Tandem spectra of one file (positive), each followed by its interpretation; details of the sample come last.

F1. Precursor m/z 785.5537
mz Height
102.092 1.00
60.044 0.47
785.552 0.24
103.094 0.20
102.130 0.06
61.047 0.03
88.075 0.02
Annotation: Ion formula probably C43H79NO9P+. Eluted at 9.7 min.

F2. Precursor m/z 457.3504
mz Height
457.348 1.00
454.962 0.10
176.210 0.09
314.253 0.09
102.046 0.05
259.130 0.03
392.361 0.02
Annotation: Ion formula probably C24H50NaO6+. This scan alone may not settle the call. Eluted at 9.1 min.

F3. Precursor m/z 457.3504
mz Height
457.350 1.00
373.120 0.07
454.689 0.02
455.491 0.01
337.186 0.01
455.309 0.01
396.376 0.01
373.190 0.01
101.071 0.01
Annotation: Ion formula probably C24H50NaO6+. This scan alone may not settle the call. Eluted at 8.5 min.

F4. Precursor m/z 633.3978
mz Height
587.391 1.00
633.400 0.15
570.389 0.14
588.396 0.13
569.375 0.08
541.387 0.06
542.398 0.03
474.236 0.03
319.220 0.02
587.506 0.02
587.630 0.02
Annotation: Ion formula probably C36H57O9+. This scan alone may not settle the call. Confidence 0.80. Eluted at 8.3 min.

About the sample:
Species: Thapsia garganica
Preparation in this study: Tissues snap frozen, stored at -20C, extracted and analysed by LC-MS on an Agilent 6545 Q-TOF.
Title: Thapsia Chemical Defense
